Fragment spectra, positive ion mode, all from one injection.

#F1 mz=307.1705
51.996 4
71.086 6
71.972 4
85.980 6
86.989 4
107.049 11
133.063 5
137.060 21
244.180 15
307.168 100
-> Low-mass fragments fit 107.049 C7H7O+. Eluted at 4.3 min.

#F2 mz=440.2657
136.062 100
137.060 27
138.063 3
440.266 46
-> Likely formula C24H33N5O3 ([M+H]+, ion C24H34N5O3+). Class: Imidazopyrimidines. Eluted at 4.2 min.
Peaks:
- 136.062: C5H6N5+
- 440.266: C24H34N5O3+ precursor
Candidates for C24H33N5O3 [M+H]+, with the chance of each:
- CCCCCCCC(CC(=O)CCc1ccc(O)c(OC)c1)n1cnc2c(N)ncnc21, p=12%
- other, p=88%

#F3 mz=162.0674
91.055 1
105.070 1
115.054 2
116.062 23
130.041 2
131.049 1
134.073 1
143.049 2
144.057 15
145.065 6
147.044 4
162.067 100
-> Neutral losses: H2O to 144.057, CH2O2 to 116.062. Low-mass fragments fit 115.054 C9H7+. Eluted at 4.3 min.

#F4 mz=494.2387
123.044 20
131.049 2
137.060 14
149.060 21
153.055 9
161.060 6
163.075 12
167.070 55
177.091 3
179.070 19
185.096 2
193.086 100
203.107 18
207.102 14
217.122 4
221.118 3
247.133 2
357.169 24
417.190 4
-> [M+NH4]+ of C25H32O9, probably COc1cc(CCC(CC(CCc2ccc(O)c(O)c2)OC(C)=O)OC(C)=O)cc(OC)c1O. Eluted at 4.1 min.
Peaks:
- 123.044: C7H7O2+ (piece *Cc1ccc(O)c(O)c1)
- 149.060: C9H9O2+
- 153.055: C8H9O3+ (piece *c1cc(OC)c(O)c(OC)c1)
- 161.060: C10H9O2+
- 163.075: C10H11O2+
- 167.070: C9H11O3+ (piece *Cc1cc(OC)c(O)c(OC)c1)
- 179.070: C10H11O3+
- 193.086: C11H13O3+
- 203.107: C13H15O2+
- 207.102: C12H15O3+
- 357.169: C21H25O5+ (C4H11NO4 lost)
Candidates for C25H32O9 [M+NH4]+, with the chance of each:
- COc1cc(CCC(CC(CCc2ccc(O)c(O)c2)OC(C)=O)OC(C)=O)cc(OC)c1O, p=80%
- other, p=20%

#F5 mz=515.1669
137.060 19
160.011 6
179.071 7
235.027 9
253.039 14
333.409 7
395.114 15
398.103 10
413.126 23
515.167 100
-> Tentative composition C25H32KO9+. This ion alone may not settle the call. Eluted at 4.1 min.

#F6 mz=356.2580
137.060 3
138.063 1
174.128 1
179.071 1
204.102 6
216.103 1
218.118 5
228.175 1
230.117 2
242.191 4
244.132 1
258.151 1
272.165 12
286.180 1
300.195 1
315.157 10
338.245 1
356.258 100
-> Likely formula C23H33NO2 ([M+H]+, ion C23H34NO2+). Eluted at 4.3 min.
Peaks:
- 174.128: C12H16N+ (C11H18O2 lost)
- 204.102: C12H14NO2+ (C11H20 lost)
- 216.103: C13H14NO2+ (C10H20 lost)
- 218.118: C13H16NO2+ (C10H18 lost)
- 228.175: C16H22N+ (C7H12O2 lost)
- 230.117: C14H16NO2+ (C9H18 lost)
- 242.191: C17H24N+ (C6H10O2 lost)
- 272.165: C17H22NO2+ (C6H12 lost)
- 286.180: C18H24NO2+ (C5H10 lost)
- 300.195: C19H26NO2+ (C4H8 lost)
- 356.258: C23H34NO2+ precursor
Candidates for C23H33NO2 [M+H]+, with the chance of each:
- COc1cc2cc(C(C)CCC=C(C)CCC=C(C)C)[nH]c2cc1OC, p=15%
- Cc1c(O)c(O)cc2c3c(n(C)c12)C(C)CCC1C(C)(C)CCCC31C, p=7%
- CCCCC1=C(NCC)C(=O)C2=C(CC(C)(CCC=C(C)C)C=C2)C1=O, p=5%
- other, p=73%

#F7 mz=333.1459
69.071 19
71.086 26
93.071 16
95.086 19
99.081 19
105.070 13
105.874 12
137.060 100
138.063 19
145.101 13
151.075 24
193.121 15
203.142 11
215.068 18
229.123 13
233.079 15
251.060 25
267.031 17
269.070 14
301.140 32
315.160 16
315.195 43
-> Tentative composition C17H26KO4+. This ion alone may not settle the call. Eluted at 4.4 min.
Peaks:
- 69.071: C5H9+
- 71.086: C5H11+
- 93.071: C7H9+
- 95.086: C7H11+
- 99.081: C6H11O+
- 105.070: C8H9+
- 145.101: C11H13+ (C6H13KO4 lost)
- 151.075: C9H11O2+ (C8H15KO2 lost)
- 203.142: C14H19O+ (C3H7KO3 lost)
- 215.068: C8H16KO4+ (C9H10 lost)
- 229.123: C15H17O2+ (C2H9KO2 lost)

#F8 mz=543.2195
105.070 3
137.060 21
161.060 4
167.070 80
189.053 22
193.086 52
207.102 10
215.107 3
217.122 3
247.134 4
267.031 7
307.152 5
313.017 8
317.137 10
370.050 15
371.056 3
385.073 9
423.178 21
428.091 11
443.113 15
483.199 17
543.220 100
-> Tentative composition C27H36NaO10+. Eluted at 4.3 min.
Peaks:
- 161.060: C10H9O2+
- 167.070: C9H11O3+
- 189.053: C9H10NaO3+
- 193.086: C11H13O3+
- 207.102: C12H15O3+
- 215.107: C14H15O2+
- 247.134: C15H19O3+
- 307.152: C15H24NaO5+
- 313.017: C10H10NaO10+
- 317.137: C16H22NaO5+
- 423.178: C23H28NaO6+ (C4H8O4 lost)
- 483.199: C25H32NaO8+ (C2H4O2 lost)
- 543.220: C27H36NaO10+ precursor

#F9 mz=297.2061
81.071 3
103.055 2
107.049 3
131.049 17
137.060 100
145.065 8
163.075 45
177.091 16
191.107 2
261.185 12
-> Tentatively [6]-Gingerdiol, CCCCCC(O)CC(O)CCc1ccc(O)c(OC)c1 or a related isomer (C17H28O4, [M+H]+). Class: Phenols. Eluted at 4.2 min.
Peaks:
- 131.049: C9H7O+ (C8H22O3 lost)
- 145.065: C10H9O+ (C7H20O3 lost)
- 163.075: C10H11O2+ (C7H18O2 lost)
- 261.185: C17H25O2+ (2 H2O lost)
Candidates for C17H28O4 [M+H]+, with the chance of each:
- [6]-Gingerdiol, CCCCCC(O)CC(O)CCc1ccc(O)c(OC)c1, p=53%
- 1-(4-hydroxy-3-methoxyphenyl)-6-methylnonane-3,5-diol, CCCC(C)C(O)CC(O)CCc1ccc(O)c(OC)c1, p=6%
- 1-(4-hydroxy-3-methoxyphenyl)decane-5,5-diol, CCCCCC(O)(O)CCCCc1ccc(O)c(OC)c1, p=4%
- other, p=37%

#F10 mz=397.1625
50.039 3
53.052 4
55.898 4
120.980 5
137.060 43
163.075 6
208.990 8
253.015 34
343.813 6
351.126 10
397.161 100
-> Likely formula C21H26O6 ([M+Na]+, ion C21H26NaO6+). Eluted at 4.2 min.

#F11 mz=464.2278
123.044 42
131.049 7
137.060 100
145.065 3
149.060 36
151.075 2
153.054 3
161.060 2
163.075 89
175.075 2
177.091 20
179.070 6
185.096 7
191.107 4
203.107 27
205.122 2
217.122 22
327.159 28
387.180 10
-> Tentatively COc1cc(CCC(CC(CCc2ccc(O)c(O)c2)OC(C)=O)OC(C)=O)ccc1O or a related isomer (C24H30O8, [M+NH4]+). Eluted at 4.1 min.
Peaks:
- 123.044: C7H7O2+
- 131.049: C9H7O+
- 149.060: C9H9O2+
- 163.075: C10H11O2+
- 177.091: C11H13O2+
- 179.070: C10H11O3+
- 185.096: C13H13O+
- 203.107: C13H15O2+
- 217.122: C14H17O2+
- 327.159: C20H23O4+ (C4H11NO4 lost)
- 387.180: C22H27O6+ (C2H7NO2 lost)
Candidates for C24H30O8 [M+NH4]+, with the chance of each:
- COc1cc(CCC(CC(CCc2ccc(O)c(O)c2)OC(C)=O)OC(C)=O)ccc1O, p=28%
- other, p=72%

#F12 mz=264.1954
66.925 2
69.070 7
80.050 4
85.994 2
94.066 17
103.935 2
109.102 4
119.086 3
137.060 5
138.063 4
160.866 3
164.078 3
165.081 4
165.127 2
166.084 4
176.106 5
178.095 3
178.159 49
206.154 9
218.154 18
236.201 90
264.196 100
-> Tentative composition C16H26NO2+. Eluted at 4.2 min.
Peaks:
- 69.070: C5H9+ (C11H17NO2 lost)
- 80.050: C5H6N+ (C11H20O2 lost)
- 94.066: C6H8N+ (C10H18O2 lost)
- 109.102: C8H13+ (C8H13NO2 lost)
- 176.106: C11H14NO+ (C5H12O lost)
- 178.159: C12H20N+ (C4H6O2 lost)
- 206.154: C13H20NO+ (C3H6O lost)
- 218.154: C14H20NO+ (C2H6O lost)
- 236.201: C15H26NO+ (CO lost)
- 264.196: C16H26NO2+ precursor

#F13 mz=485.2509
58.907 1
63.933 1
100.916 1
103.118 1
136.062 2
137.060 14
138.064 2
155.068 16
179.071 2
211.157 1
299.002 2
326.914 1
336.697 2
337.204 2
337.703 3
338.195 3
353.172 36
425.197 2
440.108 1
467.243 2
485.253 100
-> Unknown. Eluted at 4.3 min.

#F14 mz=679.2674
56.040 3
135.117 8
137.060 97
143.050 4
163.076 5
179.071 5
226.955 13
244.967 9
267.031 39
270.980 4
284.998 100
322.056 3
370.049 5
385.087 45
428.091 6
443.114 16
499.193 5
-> Low-mass fragments fit 135.117 C10H15+. Tentative formulas, best first: C27H43N4O16+ (93% of fragment height). Eluted at 4.3 min.

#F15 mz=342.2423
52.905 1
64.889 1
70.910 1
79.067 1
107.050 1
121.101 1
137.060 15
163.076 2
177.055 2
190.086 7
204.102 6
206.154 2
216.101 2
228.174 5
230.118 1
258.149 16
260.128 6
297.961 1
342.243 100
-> Tentative composition C22H32NO2+. Eluted at 4.2 min.
Peaks:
- 107.050: C7H7O+
- 121.101: C9H13+
- 163.076: C10H11O2+ (C12H21N lost)
- 190.086: C11H12NO2+ (C11H20 lost)
- 204.102: C12H14NO2+ (C10H18 lost)
- 206.154: C13H20NO+ (C9H12O lost)
- 230.118: C14H16NO2+ (C8H16 lost)
- 258.149: C16H20NO2+ (C6H12 lost)
- 342.243: C22H32NO2+ precursor
Candidates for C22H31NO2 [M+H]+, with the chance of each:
- Desfesoterodine, CC(C)N(CCC(c1ccccc1)c1cc(CO)ccc1O)C(C)C, p=23%
- other, p=77%

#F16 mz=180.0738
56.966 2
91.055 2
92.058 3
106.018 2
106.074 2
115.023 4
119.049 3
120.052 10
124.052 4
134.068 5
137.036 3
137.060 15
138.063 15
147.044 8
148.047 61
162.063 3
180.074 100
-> Neutral losses: CH4O to 148.047, C2H2O to 138.063, C2H4O2 to 120.052. Eluted at 4.2 min.

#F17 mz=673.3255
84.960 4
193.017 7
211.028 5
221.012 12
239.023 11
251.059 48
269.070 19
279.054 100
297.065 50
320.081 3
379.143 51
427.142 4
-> Tentative formulas, best first: C33H53O12S+ (93% of fragment height). The first would be C33H52O12S as [M+H]+. If C33H53O12S+: main product ions: 427.142 C20H27O8S+, 379.143 C16H27O8S+, 297.065 C10H17O8S+, 279.054 C10H15O7S+, 269.070 C9H17O7S+, 251.059 C9H15O6S+, 239.023 C7H11O7S+, 221.012 C7H9O6S+, 211.028 C6H11O6S+, 193.017 C6H9O5S+. Eluted at 4.3 min.

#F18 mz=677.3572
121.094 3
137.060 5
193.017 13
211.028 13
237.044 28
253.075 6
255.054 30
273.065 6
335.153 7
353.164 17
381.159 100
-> Tentative formulas, best first: C33H57O12S+ (96% of fragment height). The first would be C33H56O12S as [M+H]+. If C33H57O12S+: fragments: 381.159 C16H29O8S+, 353.164 C15H29O7S+, 335.153 C15H27O6S+, 273.065 C8H17O8S+, 255.054 C8H15O7S+, 253.075 C9H17O6S+, 237.044 C8H13O6S+, 211.028 C6H11O6S+, 193.017 C6H9O5S+. Eluted at 4.2 min.

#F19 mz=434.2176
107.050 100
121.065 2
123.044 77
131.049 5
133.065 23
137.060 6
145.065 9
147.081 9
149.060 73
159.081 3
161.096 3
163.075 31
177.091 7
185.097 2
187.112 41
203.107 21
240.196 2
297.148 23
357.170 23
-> Tentatively CC(=O)OC(CCc1ccc(O)cc1)CC(CCc1ccc(O)c(O)c1)OC(C)=O (C23H28O7, [M+NH4]+). Class: Diarylheptanoids. Eluted at 4.1 min.
Peaks:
- 107.050: C7H7O+
- 123.044: C7H7O2+
- 131.049: C9H7O+
- 133.065: C9H9O+
- 145.065: C10H9O+
- 147.081: C10H11O+
- 149.060: C9H9O2+
- 163.075: C10H11O2+
- 177.091: C11H13O2+
- 187.112: C13H15O+
- 203.107: C13H15O2+
- 297.148: C19H21O3+ (C4H11NO4 lost)
- 357.170: C21H25O5+ (C2H7NO2 lost)
Candidates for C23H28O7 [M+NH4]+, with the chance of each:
- CC(=O)OC(CCc1ccc(O)cc1)CC(CCc1ccc(O)c(O)c1)OC(C)=O, p=65%
- other, p=35%

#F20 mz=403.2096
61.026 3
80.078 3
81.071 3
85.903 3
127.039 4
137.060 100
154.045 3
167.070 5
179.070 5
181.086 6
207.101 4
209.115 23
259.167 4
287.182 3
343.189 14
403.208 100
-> Tentative composition C21H32NaO6+. Eluted at 4.3 min.
Peaks:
- 127.039: C6H7O3+
- 179.070: C10H11O3+
- 181.086: C10H13O3+
- 209.115: C10H18NaO3+ (C11H14O3 lost)
- 343.189: C19H28NaO4+ (C2H4O2 lost)
- 403.208: C21H32NaO6+ precursor
Candidates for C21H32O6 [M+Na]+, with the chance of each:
- Diacetoxy-6-gingerdiol, CCCCCC(CC(CCc1ccc(O)c(OC)c1)OC(C)=O)OC(C)=O, p=13%
- other, p=87%

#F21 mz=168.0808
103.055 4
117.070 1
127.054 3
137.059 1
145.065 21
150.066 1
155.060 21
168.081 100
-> Low-mass fragments fit 127.054 C10H7+. Eluted at 4.3 min.

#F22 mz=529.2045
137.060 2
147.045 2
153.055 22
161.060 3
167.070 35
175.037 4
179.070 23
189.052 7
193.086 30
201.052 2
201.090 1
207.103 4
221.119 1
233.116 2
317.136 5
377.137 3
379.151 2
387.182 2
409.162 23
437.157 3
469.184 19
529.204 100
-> Tentatively COc1cc(CCC(CC(CCc2cc(OC)c(O)c(OC)c2)OC(C)=O)OC(C)=O)cc(O)c1O or a related isomer (C26H34O10, [M+Na]+). Eluted at 4.1 min.
Peaks:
- 147.045: C9H7O2+
- 153.055: C8H9O3+
- 161.060: C10H9O2+
- 167.070: C9H11O3+
- 175.037: C8H8NaO3+
- 179.070: C10H11O3+
- 189.052: C9H10NaO3+
- 193.086: C11H13O3+
- 201.052: C10H10NaO3+
- 207.103: C12H15O3+
- 317.136: C16H22NaO5+
- 377.137: C21H22NaO5+ (C5H12O5 lost)
- 387.182: C22H27O6+ (C4H7NaO4 lost)
- 409.162: C22H26NaO6+ (C4H8O4 lost)
- 437.157: C23H26NaO7+ (C3H8O3 lost)
- 469.184: C24H30NaO8+ (C2H4O2 lost)
- 529.204: C26H34NaO10+ precursor
Candidates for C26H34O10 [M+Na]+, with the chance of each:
- COc1cc(CCC(CC(CCc2cc(OC)c(O)c(OC)c2)OC(C)=O)OC(C)=O)cc(O)c1O, p=40%
- other, p=60%

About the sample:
Source given for the study: Homo sapiens
Acquired on: Q Exactive
Study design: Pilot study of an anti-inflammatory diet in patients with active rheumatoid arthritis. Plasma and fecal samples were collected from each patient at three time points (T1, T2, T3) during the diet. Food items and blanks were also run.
Extract: methanol-water (1:1)
Material: food: ginger
Method: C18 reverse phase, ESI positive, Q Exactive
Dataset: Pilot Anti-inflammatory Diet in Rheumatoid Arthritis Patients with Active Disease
Keywords: rheumatoid arthritis, diet
Accession: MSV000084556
